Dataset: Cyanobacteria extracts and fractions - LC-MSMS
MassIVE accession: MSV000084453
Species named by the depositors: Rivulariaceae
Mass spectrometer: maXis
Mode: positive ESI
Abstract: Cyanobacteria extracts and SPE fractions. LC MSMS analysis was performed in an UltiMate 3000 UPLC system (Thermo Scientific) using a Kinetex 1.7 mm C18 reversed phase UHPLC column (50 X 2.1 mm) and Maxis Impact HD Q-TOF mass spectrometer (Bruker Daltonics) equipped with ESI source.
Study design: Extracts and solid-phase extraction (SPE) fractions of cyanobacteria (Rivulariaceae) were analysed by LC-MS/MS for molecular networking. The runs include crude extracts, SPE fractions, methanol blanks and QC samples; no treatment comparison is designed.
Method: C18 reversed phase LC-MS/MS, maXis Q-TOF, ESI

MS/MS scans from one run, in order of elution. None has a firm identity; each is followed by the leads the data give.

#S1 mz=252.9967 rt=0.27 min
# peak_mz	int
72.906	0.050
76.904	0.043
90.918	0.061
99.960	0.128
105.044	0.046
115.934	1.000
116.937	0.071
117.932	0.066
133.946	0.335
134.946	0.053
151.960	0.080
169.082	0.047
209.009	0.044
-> Likely inorganic or metal-containing ion. (p = 0.80)

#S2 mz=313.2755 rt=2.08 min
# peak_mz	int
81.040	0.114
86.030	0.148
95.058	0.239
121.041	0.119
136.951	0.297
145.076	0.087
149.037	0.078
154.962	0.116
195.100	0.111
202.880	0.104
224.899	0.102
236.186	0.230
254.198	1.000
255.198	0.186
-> Neutral losses: C3H9N to 254.198. Formula: undetermined. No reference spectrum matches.

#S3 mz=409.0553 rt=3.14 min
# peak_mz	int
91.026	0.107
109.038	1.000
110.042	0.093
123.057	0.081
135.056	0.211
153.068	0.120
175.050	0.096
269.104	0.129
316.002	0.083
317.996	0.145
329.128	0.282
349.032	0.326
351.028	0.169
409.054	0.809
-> Neutral losses: C2H4O2 to 349.032. Formula candidates: C11H20N2NaO9P2+, score 0.37. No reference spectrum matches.

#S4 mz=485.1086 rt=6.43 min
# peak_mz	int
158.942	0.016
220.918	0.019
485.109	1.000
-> Best ion formula, uncertain: C22H22NaO11+. A better scan would help confirm this.

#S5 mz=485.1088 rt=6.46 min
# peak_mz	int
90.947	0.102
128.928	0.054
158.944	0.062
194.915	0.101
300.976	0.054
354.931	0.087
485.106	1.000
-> Best ion formula, uncertain: C22H22NaO11+. A better scan would help confirm this.

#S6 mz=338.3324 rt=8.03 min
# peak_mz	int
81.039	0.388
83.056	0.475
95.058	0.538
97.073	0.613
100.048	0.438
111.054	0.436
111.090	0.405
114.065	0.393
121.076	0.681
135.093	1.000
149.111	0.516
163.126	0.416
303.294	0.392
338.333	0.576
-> Neutral losses: H2O + NH3 to 303.294. Formula: undetermined. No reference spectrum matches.

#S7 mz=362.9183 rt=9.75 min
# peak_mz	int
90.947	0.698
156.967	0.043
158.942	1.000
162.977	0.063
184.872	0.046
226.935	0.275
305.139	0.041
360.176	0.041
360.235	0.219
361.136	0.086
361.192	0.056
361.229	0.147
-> Likely inorganic or metal-containing ion. (p = 0.80)

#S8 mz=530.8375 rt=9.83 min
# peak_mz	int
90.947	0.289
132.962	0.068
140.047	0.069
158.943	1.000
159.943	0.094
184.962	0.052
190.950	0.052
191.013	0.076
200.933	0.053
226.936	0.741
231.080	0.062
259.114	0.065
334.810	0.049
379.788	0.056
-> Likely inorganic or metal-containing ion. (p = 0.80)

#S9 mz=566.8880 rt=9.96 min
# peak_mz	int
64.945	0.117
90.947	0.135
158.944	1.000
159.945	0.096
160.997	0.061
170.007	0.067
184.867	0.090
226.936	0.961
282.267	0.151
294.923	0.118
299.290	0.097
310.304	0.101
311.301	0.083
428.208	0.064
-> Likely inorganic or metal-containing ion. (p = 0.80)

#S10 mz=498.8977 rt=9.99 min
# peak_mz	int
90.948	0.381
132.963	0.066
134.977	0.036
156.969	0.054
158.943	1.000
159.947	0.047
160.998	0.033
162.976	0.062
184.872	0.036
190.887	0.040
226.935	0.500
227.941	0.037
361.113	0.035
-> Likely inorganic or metal-containing ion. (p = 0.80)

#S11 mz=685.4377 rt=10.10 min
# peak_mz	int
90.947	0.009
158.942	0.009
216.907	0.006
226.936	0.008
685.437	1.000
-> Ion formula C42H63NaO4P+; adduct and structure open. This ion alone may not settle the call.

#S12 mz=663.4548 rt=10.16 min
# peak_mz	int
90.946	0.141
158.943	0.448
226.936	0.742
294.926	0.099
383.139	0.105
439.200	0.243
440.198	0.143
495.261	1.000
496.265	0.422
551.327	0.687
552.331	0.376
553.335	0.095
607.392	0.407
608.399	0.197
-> Likely Tris(2,4-di-tert-butylphenyl)phosphate, CC(C)(C)c1ccc(OP(=O)(Oc2ccc(C(C)(C)C)cc2C(C)(C)C)Oc2ccc(C(C)(C)C)cc2C(C)(C)C)c(C(C)(C)C)c1 (C42H63O4P, [M+H]+). A better scan would help confirm this. (p = 0.75).
Structure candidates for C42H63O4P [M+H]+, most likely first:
- Tris(2,4-di-tert-butylphenyl)phosphate, CC(C)(C)c1ccc(OP(=O)(Oc2ccc(C(C)(C)C)cc2C(C)(C)C)Oc2ccc(C(C)(C)C)cc2C(C)(C)C)c(C(C)(C)C)c1 (0.75)
- something else (0.25)
Peak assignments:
- 383.139 C22H24O4P+
- 439.200 C26H32O4P+
- 495.261 C30H40O4P+
- 551.327 C34H48O4P+
- 607.392 C38H56O4P+ loss of C4H8

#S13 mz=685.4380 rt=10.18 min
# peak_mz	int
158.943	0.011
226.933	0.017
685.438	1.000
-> Ion formula C42H63NaO4P+; adduct and structure open. This ion alone may not settle the call.

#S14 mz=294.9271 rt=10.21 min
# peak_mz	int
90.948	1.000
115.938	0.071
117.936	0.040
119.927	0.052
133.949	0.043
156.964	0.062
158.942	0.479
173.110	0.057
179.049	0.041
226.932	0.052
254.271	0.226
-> Likely inorganic or metal-containing ion. (p = 0.80)

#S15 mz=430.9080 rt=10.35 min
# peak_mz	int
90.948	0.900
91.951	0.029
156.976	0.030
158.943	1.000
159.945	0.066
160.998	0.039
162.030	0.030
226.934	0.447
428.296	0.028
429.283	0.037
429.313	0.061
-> Likely inorganic or metal-containing ion. (p = 0.80)

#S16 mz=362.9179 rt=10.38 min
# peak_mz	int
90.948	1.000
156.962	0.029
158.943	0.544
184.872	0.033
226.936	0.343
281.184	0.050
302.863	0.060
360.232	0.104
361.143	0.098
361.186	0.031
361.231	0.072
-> Likely inorganic or metal-containing ion. (p = 0.80)

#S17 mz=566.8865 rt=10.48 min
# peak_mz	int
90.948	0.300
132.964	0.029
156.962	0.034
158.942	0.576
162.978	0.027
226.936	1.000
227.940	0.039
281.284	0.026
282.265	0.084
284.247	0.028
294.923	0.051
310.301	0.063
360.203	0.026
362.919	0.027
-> Likely inorganic or metal-containing ion. (p = 0.80)

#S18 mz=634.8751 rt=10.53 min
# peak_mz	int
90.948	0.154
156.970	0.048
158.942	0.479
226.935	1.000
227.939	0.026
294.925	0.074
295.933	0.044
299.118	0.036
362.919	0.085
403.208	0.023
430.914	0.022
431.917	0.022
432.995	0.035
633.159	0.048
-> Likely inorganic or metal-containing ion. (p = 0.80)

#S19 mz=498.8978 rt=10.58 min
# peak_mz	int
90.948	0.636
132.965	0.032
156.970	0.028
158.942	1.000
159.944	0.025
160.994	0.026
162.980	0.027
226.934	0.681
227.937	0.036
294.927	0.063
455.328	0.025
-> Likely inorganic or metal-containing ion. (p = 0.80)

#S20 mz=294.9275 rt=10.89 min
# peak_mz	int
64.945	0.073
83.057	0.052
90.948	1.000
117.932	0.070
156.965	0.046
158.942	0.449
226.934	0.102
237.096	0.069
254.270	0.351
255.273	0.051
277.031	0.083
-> Likely inorganic or metal-containing ion. (p = 0.80)

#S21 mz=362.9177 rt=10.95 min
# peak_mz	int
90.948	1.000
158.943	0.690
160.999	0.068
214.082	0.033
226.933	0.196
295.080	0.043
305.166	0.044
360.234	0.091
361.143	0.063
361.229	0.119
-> Likely inorganic or metal-containing ion. (p = 0.80)

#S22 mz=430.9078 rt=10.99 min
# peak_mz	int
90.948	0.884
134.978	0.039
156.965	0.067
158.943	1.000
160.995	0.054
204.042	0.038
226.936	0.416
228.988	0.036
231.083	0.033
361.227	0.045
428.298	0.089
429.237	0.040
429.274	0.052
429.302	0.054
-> Likely inorganic or metal-containing ion. (p = 0.80)

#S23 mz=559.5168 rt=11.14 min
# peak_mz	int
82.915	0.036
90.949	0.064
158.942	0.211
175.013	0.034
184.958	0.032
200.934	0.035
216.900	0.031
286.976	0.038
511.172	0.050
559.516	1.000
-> Likely inorganic or metal-containing ion. A better scan would help confirm this. (p = 0.77)

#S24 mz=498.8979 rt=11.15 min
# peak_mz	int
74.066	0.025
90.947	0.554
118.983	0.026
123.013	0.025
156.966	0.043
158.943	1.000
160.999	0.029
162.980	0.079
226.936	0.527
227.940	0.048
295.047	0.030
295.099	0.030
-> Likely inorganic or metal-containing ion. (p = 0.80)

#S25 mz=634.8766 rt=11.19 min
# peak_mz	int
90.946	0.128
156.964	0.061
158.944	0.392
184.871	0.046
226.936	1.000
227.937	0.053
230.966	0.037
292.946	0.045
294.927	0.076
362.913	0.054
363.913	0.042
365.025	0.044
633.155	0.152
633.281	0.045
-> Likely inorganic or metal-containing ion. (p = 0.80)

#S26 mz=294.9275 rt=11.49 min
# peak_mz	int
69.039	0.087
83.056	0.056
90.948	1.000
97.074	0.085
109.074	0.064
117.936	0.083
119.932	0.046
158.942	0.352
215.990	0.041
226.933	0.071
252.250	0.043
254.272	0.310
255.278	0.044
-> Likely inorganic or metal-containing ion. (p = 0.80)

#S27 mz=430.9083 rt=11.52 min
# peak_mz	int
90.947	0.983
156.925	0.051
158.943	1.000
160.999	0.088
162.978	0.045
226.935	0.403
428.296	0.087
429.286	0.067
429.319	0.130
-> Likely inorganic or metal-containing ion. (p = 0.80)

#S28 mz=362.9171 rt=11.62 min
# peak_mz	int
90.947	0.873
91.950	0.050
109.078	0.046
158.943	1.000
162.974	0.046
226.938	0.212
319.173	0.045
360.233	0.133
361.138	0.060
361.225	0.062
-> Likely inorganic or metal-containing ion. (p = 0.80)

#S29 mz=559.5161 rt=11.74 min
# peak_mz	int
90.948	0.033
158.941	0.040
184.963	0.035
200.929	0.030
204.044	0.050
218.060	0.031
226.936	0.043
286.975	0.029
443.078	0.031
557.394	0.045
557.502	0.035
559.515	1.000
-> Likely inorganic or metal-containing ion. A better scan would help confirm this. (p = 0.78)
